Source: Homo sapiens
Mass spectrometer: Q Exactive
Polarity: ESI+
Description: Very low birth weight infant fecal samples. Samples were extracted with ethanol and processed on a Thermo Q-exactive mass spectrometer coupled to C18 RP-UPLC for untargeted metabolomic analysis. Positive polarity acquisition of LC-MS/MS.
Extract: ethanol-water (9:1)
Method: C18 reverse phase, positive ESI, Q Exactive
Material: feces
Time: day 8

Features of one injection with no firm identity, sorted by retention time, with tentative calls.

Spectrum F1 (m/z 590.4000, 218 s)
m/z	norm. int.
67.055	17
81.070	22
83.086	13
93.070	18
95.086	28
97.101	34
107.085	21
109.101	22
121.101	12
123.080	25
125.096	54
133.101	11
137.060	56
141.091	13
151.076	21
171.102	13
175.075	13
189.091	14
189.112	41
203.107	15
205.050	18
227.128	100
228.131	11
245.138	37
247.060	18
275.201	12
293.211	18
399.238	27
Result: Small ions: 133.101 C10H13+, 121.101 C9H13+, 109.101 C8H13+, 107.085 C8H11+, 97.101 C7H13+, 95.086 C7H11+, 93.070 C7H9+, 83.086 C6H11+, 81.070 C6H9+, 67.055 C5H7+.

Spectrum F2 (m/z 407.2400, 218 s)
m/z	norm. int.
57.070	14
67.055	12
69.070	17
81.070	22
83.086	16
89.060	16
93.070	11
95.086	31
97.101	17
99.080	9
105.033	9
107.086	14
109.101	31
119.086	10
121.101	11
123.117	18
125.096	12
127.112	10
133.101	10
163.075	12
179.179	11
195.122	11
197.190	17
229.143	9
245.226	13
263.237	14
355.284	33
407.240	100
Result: Tentative composition C21H36NaO6+.
Peak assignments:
- 57.070 C4H9+
- 67.055 C5H7+
- 69.070 C5H9+
- 81.070 C6H9+
- 83.086 C6H11+
- 93.070 C7H9+
- 95.086 C7H11+
- 97.101 C7H13+
- 99.080 C6H11O+
- 105.033 C7H5O+
- 107.086 C8H11+
- 109.101 C8H13+
- 119.086 C9H11+
- 121.101 C9H13+
- 123.117 C9H15+
- 125.096 C8H13O+
- 127.112 C8H15O+
- 133.101 C10H13+
- 163.075 C10H11O2+
- 179.179 C13H23+
- 195.122 C8H19O5+
- 197.190 C13H25O+
- 229.143 C12H21O4+
- 245.226 C18H29+
- 263.237 C18H31O+
- 407.240 precursor

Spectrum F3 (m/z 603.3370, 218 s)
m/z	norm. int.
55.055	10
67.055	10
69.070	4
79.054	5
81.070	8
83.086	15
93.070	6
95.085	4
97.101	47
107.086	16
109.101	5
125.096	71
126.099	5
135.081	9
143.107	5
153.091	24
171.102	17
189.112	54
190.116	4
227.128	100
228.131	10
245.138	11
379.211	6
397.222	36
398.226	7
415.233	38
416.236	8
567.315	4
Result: Tentative composition C30H51O12+.
Peak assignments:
- 55.055 C4H7+
- 67.055 C5H7+
- 69.070 C5H9+
- 79.054 C6H7+
- 81.070 C6H9+
- 83.086 C6H11+
- 93.070 C7H9+
- 97.101 C7H13+
- 107.086 C8H11+
- 109.101 C8H13+
- 125.096 C8H13O+
- 135.081 C9H11O+
- 143.107 C8H15O2+
- 153.091 C9H13O2+
- 171.102 C9H15O3+
- 189.112 C9H17O4+
- 227.128 C12H19O4+
- 245.138 C12H21O5+
- 379.211 C21H31O6+
- 397.222 C21H33O7+
- 415.233 C21H35O8+
- 567.315 C30H47O10+

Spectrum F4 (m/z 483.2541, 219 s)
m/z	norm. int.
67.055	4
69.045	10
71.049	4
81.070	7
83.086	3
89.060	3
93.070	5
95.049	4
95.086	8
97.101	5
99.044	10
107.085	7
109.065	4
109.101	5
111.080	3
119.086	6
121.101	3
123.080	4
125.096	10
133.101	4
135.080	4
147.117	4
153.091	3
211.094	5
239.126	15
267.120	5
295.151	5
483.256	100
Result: Tentative composition C23H40NaO9+. This ion alone may not settle the call.
Peak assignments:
- 67.055 C5H7+
- 71.049 C4H7O+
- 81.070 C6H9+
- 83.086 C6H11+
- 89.060 C4H9O2+
- 93.070 C7H9+
- 95.049 C6H7O+
- 95.086 C7H11+
- 97.101 C7H13+
- 99.044 C5H7O2+
- 107.085 C8H11+
- 109.065 C7H9O+
- 109.101 C8H13+
- 111.080 C7H11O+
- 119.086 C9H11+
- 121.101 C9H13+
- 123.080 C8H11O+
- 125.096 C8H13O+
- 133.101 C10H13+
- 135.080 C9H11O+
- 147.117 C11H15+
- 153.091 C9H13O2+
- 211.094 C9H16NaO4+
- 239.126 C11H20NaO4+
- 267.120 C12H20NaO5+
- 295.151 C14H24NaO5+
- 483.256 precursor

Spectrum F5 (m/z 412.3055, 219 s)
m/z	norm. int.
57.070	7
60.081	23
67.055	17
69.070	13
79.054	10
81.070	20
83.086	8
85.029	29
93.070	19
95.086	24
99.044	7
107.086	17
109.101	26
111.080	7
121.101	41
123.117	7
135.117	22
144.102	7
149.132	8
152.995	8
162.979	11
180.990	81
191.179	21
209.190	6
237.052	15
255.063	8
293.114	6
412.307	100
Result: The ion is C23H42NO5+.
Peak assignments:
- 57.070 C4H9+
- 60.081 C3H10N+
- 67.055 C5H7+
- 69.070 C5H9+
- 79.054 C6H7+
- 81.070 C6H9+
- 83.086 C6H11+
- 85.029 C4H5O2+
- 93.070 C7H9+
- 95.086 C7H11+
- 99.044 C5H7O2+
- 107.086 C8H11+
- 109.101 C8H13+
- 111.080 C7H11O+
- 121.101 C9H13+
- 123.117 C9H15+
- 135.117 C10H15+
- 144.102 C7H14NO2+
- 149.132 C11H17+
- 191.179 C14H23+
- 209.190 C14H25O+
- 412.307 precursor

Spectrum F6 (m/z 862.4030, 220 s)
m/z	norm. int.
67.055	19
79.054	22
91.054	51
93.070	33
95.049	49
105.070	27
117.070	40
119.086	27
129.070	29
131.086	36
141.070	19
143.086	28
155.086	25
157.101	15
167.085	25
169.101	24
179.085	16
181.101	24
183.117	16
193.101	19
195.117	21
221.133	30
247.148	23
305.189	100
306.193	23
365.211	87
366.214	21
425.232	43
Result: Small ions: 169.101 C13H13+, 157.101 C12H13+, 155.086 C12H11+, 143.086 C11H11+, 141.070 C11H9+, 131.086 C10H11+, 129.070 C10H9+, 119.086 C9H11+, 117.070 C9H9+, 105.070 C8H9+, 93.070 C7H9+, 91.054 C7H7+, 79.054 C6H7+, 67.055 C5H7+. Commonly read as 91.054 (benzyl or tropylium), though other structures fit.

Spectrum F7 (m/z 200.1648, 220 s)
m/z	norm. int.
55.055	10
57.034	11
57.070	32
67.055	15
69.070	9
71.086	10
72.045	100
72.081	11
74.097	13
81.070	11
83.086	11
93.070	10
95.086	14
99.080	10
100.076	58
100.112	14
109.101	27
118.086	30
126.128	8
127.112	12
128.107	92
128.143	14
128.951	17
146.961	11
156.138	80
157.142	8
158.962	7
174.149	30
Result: C11H22NO2+; most likely C11H21NO2 as [M+H]+. No structure assigned.
Peak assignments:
- 55.055 C4H7+
- 57.034 C3H5O+
- 57.070 C4H9+
- 67.055 C5H7+
- 69.070 C5H9+
- 71.086 C5H11+
- 72.045 C3H6NO+
- 72.081 C4H10N+
- 74.097 C4H12N+
- 81.070 C6H9+
- 83.086 C6H11+
- 93.070 C7H9+
- 95.086 C7H11+
- 99.080 C6H11O+
- 100.076 C5H10NO+
- 100.112 C6H14N+
- 109.101 C8H13+
- 118.086 C5H12NO2+
- 126.128 C8H16N+
- 127.112 C8H15O+
- 128.107 C7H14NO+
- 128.143 C8H18N+
- 156.138 C9H18NO+
- 174.149 C9H20NO2+

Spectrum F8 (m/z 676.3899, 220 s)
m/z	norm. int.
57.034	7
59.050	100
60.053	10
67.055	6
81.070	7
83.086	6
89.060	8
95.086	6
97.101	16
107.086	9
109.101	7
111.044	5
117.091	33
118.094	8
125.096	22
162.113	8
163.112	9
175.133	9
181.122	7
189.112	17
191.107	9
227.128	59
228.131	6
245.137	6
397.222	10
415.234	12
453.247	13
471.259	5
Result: Small ions: 162.113 C7H16NO3+, 109.101 C8H13+, 107.086 C8H11+, 97.101 C7H13+, 95.086 C7H11+, 89.060 C4H9O2+, 83.086 C6H11+, 81.070 C6H9+, 67.055 C5H7+, 59.050 C3H7O+, 57.034 C3H5O+. Ranked ion formulas (unconfirmed): C33H58NO13+ (92% of fragment height).

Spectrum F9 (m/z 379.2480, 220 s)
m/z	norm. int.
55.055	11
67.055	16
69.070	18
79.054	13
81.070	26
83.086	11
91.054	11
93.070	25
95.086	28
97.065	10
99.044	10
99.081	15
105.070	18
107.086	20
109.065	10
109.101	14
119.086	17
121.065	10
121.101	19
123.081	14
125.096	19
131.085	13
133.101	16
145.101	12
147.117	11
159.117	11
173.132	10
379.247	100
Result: C22H35O5+; most likely C22H34O5 as [M+H]+. No structure assigned. A better scan would help confirm this.
Peak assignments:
- 55.055 C4H7+
- 67.055 C5H7+
- 69.070 C5H9+
- 79.054 C6H7+
- 81.070 C6H9+
- 83.086 C6H11+
- 91.054 C7H7+
- 93.070 C7H9+
- 95.086 C7H11+
- 97.065 C6H9O+
- 99.044 C5H7O2+
- 99.081 C6H11O+
- 105.070 C8H9+
- 107.086 C8H11+
- 109.065 C7H9O+
- 109.101 C8H13+
- 119.086 C9H11+
- 121.065 C8H9O+
- 121.101 C9H13+
- 123.081 C8H11O+
- 125.096 C8H13O+
- 131.085 C10H11+
- 133.101 C10H13+
- 145.101 C11H13+
- 147.117 C11H15+
- 159.117 C12H15+
- 173.132 C13H17+
- 379.247 precursor

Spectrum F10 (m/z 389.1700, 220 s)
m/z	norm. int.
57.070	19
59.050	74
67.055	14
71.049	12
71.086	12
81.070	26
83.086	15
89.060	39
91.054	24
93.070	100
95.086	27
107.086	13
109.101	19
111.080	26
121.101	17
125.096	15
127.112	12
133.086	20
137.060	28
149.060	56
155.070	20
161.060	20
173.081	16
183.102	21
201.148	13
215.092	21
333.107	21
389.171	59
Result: C16H31NaO7P+; most likely C16H31O7P as [M+Na]+. No structure assigned. A better scan would help confirm this.
Peak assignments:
- 57.070 C4H9+
- 59.050 C3H7O+
- 67.055 C5H7+
- 71.049 C4H7O+
- 71.086 C5H11+
- 81.070 C6H9+
- 83.086 C6H11+
- 89.060 C4H9O2+
- 91.054 C7H7+
- 93.070 C7H9+
- 95.086 C7H11+
- 107.086 C8H11+
- 109.101 C8H13+
- 111.080 C7H11O+
- 121.101 C9H13+
- 125.096 C8H13O+
- 127.112 C8H15O+
- 133.086 C6H13O3+
- 137.060 C8H9O2+
- 149.060 C9H9O2+
- 155.070 C8H11O3+
- 161.060 C10H9O2+
- 173.081 C8H13O4+
- 183.102 C10H15O3+
- 201.148 C11H21O3+
- 333.107 C12H23NaO7P+
- 389.171 precursor

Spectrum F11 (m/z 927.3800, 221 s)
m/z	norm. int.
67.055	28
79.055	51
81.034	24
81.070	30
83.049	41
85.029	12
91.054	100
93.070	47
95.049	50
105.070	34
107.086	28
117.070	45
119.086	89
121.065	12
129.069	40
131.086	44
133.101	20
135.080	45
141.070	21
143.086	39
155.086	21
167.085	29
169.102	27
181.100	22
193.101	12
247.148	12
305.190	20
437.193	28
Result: Small ions: 169.102 C13H13+, 155.086 C12H11+, 143.086 C11H11+, 141.070 C11H9+, 133.101 C10H13+, 131.086 C10H11+, 129.069 C10H9+, 119.086 C9H11+, 117.070 C9H9+, 107.086 C8H11+, 105.070 C8H9+, 93.070 C7H9+, 91.054 C7H7+, 85.029 C4H5O2+, 81.070 C6H9+, 79.055 C6H7+, 67.055 C5H7+. Commonly read as 91.054 (benzyl or tropylium), though other structures fit.

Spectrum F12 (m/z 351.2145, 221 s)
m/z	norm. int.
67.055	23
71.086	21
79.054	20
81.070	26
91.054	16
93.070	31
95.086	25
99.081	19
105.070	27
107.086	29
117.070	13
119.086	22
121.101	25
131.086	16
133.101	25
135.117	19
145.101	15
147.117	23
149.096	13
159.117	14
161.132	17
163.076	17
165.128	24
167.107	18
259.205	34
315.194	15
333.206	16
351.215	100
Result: Tentative composition C20H31O5+. A better scan would help confirm this.
Peak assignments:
- 67.055 C5H7+
- 71.086 C5H11+
- 79.054 C6H7+
- 81.070 C6H9+
- 91.054 C7H7+
- 93.070 C7H9+
- 95.086 C7H11+
- 99.081 C6H11O+
- 105.070 C8H9+
- 107.086 C8H11+
- 117.070 C9H9+
- 119.086 C9H11+
- 121.101 C9H13+
- 131.086 C10H11+
- 133.101 C10H13+
- 135.117 C10H15+
- 145.101 C11H13+
- 147.117 C11H15+
- 149.096 C10H13O+
- 159.117 C12H15+
- 161.132 C12H17+
- 163.076 C10H11O2+
- 165.128 C11H17O+
- 167.107 C10H15O2+
- 259.205 C18H27O+
- 315.194 C20H27O3+
- 333.206 C20H29O4+
- 351.215 precursor

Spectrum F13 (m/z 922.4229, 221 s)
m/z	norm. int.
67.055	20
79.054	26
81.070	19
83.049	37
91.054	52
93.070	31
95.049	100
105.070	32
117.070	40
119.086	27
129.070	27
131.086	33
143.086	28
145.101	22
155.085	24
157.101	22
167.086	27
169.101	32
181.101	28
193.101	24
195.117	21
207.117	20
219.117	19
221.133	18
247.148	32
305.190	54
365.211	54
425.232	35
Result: Small ions: 169.101 C13H13+, 157.101 C12H13+, 155.085 C12H11+, 145.101 C11H13+, 143.086 C11H11+, 131.086 C10H11+, 129.070 C10H9+, 119.086 C9H11+, 117.070 C9H9+, 105.070 C8H9+, 93.070 C7H9+, 91.054 C7H7+, 81.070 C6H9+, 79.054 C6H7+, 67.055 C5H7+. Commonly read as 91.054 (benzyl or tropylium), though other structures fit.

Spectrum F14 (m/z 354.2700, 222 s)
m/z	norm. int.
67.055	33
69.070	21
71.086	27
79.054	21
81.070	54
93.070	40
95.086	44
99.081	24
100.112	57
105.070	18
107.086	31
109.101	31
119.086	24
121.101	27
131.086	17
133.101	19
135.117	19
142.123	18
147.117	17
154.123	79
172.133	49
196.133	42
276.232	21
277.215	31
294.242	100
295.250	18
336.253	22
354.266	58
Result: Small ions: 147.117 C11H15+, 135.117 C10H15+, 133.101 C10H13+, 131.086 C10H11+, 121.101 C9H13+, 119.086 C9H11+, 109.101 C8H13+, 107.086 C8H11+, 105.070 C8H9+, 100.112 C6H14N+, 95.086 C7H11+, 93.070 C7H9+, 81.070 C6H9+, 79.054 C6H7+, 71.086 C5H11+, 69.070 C5H9+, 67.055 C5H7+.

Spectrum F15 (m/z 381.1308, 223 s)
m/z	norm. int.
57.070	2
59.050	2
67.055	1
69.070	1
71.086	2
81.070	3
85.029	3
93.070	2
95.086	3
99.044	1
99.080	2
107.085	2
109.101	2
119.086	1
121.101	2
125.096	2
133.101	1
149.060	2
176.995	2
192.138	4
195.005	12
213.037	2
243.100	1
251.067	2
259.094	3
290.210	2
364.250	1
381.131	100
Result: Tentative composition C20H22NaO6+.
Peak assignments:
- 57.070 C4H9+
- 59.050 C3H7O+
- 67.055 C5H7+
- 69.070 C5H9+
- 71.086 C5H11+
- 81.070 C6H9+
- 85.029 C4H5O2+
- 93.070 C7H9+
- 95.086 C7H11+
- 99.044 C5H7O2+
- 99.080 C6H11O+
- 107.085 C8H11+
- 109.101 C8H13+
- 119.086 C9H11+
- 121.101 C9H13+
- 125.096 C8H13O+
- 133.101 C10H13+
- 149.060 C9H9O2+
- 213.037 C7H10NaO6+
- 243.100 C13H16NaO3+
- 251.067 C14H12NaO3+
- 259.094 C13H16NaO4+
- 381.131 precursor
